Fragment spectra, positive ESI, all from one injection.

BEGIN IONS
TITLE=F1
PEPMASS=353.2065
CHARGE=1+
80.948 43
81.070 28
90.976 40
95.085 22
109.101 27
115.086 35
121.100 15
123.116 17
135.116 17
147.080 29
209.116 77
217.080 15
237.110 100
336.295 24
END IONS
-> By mass alone: 135.116 C10H15+, 115.086 C5H11N2O+, 109.101 C8H13+, 95.085 C7H11+, 81.070 C6H9+. Retention 4.9 min. Collision energy 27.

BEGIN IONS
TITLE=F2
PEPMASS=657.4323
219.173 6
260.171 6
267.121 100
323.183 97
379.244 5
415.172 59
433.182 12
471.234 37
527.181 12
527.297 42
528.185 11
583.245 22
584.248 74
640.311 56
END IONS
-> Tentatively CC(C)(C)c1cc(CCC(=O)OCC(CO)(CO)COC(=O)CCc2cc(C(C)(C)C)c(O)c(C(C)(C)C)c2)cc(C(C)(C)C)c1O (C39H60O8, [M+H]+). Estimated probability 0.68. Retention 4.9 min. Collision energy 27.
Fragment ions: 219.173: C15H23O+; 267.121: C14H19O5+; 323.183: C18H27O5+; 379.244: C22H35O5+; 415.172: C23H27O7+; 433.182: C23H29O8+; 471.234: C27H35O7+; 527.297: C31H43O7+
Structure candidates for C39H60O8 [M+H]+, most likely first: CC(C)(C)c1cc(CCC(=O)OCC(CO)(CO)COC(=O)CCc2cc(C(C)(C)C)c(O)c(C(C)(C)C)c2)cc(C(C)(C)C)c1O, p=0.68; not listed, p=0.32

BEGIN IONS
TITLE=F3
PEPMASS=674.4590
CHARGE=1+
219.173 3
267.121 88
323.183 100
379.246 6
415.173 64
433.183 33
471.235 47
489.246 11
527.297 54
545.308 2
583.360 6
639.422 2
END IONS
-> [M+NH4]+ of C39H60O8, probably CC(C)(C)c1cc(CCC(=O)OCC(CO)(CO)COC(=O)CCc2cc(C(C)(C)C)c(O)c(C(C)(C)C)c2)cc(C(C)(C)C)c1O. Estimated probability 0.76. Retention 5.0 min. Collision energy 27.
Fragment ions: 267.121: C14H19O5+; 323.183: C18H27O5+; 379.246: C22H35O5+; 433.183: C23H29O8+; 489.246: C27H37O8+
Structure candidates for C39H60O8 [M+NH4]+, most likely first: CC(C)(C)c1cc(CCC(=O)OCC(CO)(CO)COC(=O)CCc2cc(C(C)(C)C)c(O)c(C(C)(C)C)c2)cc(C(C)(C)C)c1O, p=0.76; not listed, p=0.24

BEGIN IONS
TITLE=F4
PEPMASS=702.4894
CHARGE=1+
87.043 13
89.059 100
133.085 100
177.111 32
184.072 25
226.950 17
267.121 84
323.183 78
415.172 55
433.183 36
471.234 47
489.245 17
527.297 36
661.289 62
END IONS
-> By mass alone: 89.059 C4H9O2+, 87.043 C4H7O2+. Possible markers: 89.059 (polyethylene glycol unit). Retention 5.0 min. Collision energy 27.

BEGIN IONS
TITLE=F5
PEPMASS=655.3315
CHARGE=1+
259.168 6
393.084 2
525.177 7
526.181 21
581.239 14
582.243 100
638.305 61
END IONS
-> Candidate ion formulas, none certain: C38H47N4O4S+ (score 0.17, explains 100%); C35H45F2N4O6+ (score 0.10, explains 100%). Losses from the precursor: NH3 to 638.305. Retention 5.1 min. Collision energy 27.

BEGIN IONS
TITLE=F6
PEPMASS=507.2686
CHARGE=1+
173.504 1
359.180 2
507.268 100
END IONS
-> Tentative composition C29H40NaO6+. A better scan would help confirm this. Estimated probability 0.84. Retention 5.1 min. Collision energy 27.
Fragment ions: 359.180: C19H28NaO5+; 507.268: C29H40NaO6+ precursor
Structure candidates for C29H40O6 [M+Na]+, most likely first: CCCc1ccc(C2OC(C(O)CO)C3OC(c4ccc(CCC)cc4)OC(CCC)C3O2)cc1, p=0.25; not listed, p=0.75

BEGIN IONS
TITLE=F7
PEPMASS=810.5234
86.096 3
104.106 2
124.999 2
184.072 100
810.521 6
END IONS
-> Likely formula C44H76NO10P ([M+H]+, ion C44H77NO10P+). Likely class: Glycerophospholipids. Estimated probability 0.89. Retention 5.2 min. Collision energy 27.
Fragment ions: 184.072: C5H15NO4P+; 810.521: C44H77NO10P+ precursor
Structure candidates, most likely first: CCCCCCCCCCCCCCCC(=O)OCC(COP(=O)([O-])OCC[N+](C)(C)C)OC(=O)CCCC=CCC1C=CC(=O)C1=CC1OC1CCCCC as [M+H]+, p=0.04; CCCCCC=CC=CC(=O)CCCCCCCC(=O)OC(COC(=O)CCCCCCCCc1oc(CCC)c(C)c1C)COP(=O)(O)OCC[N+](C)(C)C as [M+H]+, p=0.03; CCC=CCC(O)C=CC=CCCCCCCCC(=O)OC(COC(=O)CCCCCCCCc1oc(CCC)c(C)c1C)COP(=O)(O)OCC[N+](C)(C)C as [M+H]+, p=0.03; CCC=CCC(O)C=CC=CCCCCCCCC(=O)OCC(COP(=O)(O)OCC[N+](C)(C)C)OC(=O)CCCCCCCCc1oc(CCC)c(C)c1C as [M+H]+, p=0.03; not listed, p=0.87

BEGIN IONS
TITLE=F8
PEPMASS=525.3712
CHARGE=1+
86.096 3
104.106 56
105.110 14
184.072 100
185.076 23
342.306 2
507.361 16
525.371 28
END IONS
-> The ion is C26H55NO7P+. The selected precursor is its M+1 isotope peak. Estimated probability 0.96. Retention 5.2 min. Collision energy 27.

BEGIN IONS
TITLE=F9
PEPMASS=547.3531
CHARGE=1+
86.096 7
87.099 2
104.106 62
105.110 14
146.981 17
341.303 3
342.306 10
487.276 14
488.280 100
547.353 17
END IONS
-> The ion is C26H54NNaO7P+. The selected precursor is its M+1 isotope peak. Retention 5.2 min. Collision energy 27.

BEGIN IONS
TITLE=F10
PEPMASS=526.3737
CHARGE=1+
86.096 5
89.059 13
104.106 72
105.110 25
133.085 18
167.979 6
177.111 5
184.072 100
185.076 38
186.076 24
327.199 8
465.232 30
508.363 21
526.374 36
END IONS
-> Losses from the precursor: H2O to 508.363. By mass alone: 104.106 C5H14NO+, 89.059 C4H9O2+, 86.096 C5H12N+. Possible markers: 104.106 (choline). Retention 5.2 min. Collision energy 27.

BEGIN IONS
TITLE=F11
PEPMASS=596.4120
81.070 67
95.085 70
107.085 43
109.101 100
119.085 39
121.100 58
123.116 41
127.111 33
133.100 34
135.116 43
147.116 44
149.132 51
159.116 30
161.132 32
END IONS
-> Tentative composition C33H58NO8+. Estimated probability 0.67. Retention 5.2 min. Collision energy 27.
Fragment ions: 81.070: C6H9+; 95.085: C7H11+; 107.085: C8H11+; 109.101: C8H13+; 119.085: C9H11+; 121.100: C9H13+; 123.116: C9H15+; 127.111: C8H15O+; 133.100: C10H13+; 135.116: C10H15+; 147.116: C11H15+; 149.132: C11H17+; 159.116: C12H15+; 161.132: C12H17+

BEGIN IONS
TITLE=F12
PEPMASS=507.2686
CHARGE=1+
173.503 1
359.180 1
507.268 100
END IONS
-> Tentatively CCCc1ccc(C2OC(C(O)CO)C3OC(c4ccc(CCC)cc4)OC(CCC)C3O2)cc1 (C29H40O6, [M+Na]+). A better scan would help confirm this. Estimated probability 0.51. Retention 5.2 min. Collision energy 27.
Structure candidates for C29H40O6 [M+Na]+, most likely first: CCCc1ccc(C2OC(C(O)CO)C3OC(c4ccc(CCC)cc4)OC(CCC)C3O2)cc1, p=0.51; not listed, p=0.49

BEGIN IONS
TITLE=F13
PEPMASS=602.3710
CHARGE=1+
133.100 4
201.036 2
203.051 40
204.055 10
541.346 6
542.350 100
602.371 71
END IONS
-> Tentative composition C33H54NaO8+. The selected precursor is its M+1 isotope peak. Retention 5.2 min. Collision energy 27.

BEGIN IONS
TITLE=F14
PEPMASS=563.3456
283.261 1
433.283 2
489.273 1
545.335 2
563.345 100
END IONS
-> Likely formula C29H52N2O5S ([M+Na]+, ion C29H52N2NaO5S+). This ion alone may not settle the call. Estimated probability 0.87. Retention 5.3 min. Collision energy 27.
Fragment ions: 283.261: C18H35O2+; 489.273: C25H42N2NaO4S+ (loss of C4H10O); 545.335: C29H50N2NaO4S+ (loss of H2O); 563.345: C29H52N2NaO5S+ precursor

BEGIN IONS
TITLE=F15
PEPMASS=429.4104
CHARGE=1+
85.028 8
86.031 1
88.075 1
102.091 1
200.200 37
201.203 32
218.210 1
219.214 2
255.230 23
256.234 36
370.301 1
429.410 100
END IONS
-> Tentative composition C26H54NO3+. The selected precursor is its M+1 isotope peak. Retention 5.5 min. Collision energy 27.

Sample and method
Source: Helicoverpa armigera
Instrument: Thermo Fusion Tribrid Orbitrap
This injection: time: mid response (12-24 h); treatment: artificial diet with rCanPI-7 protease inhibitor; material: whole larvae; method: positive mode; medium: artificial diet; sample source: Mid
Data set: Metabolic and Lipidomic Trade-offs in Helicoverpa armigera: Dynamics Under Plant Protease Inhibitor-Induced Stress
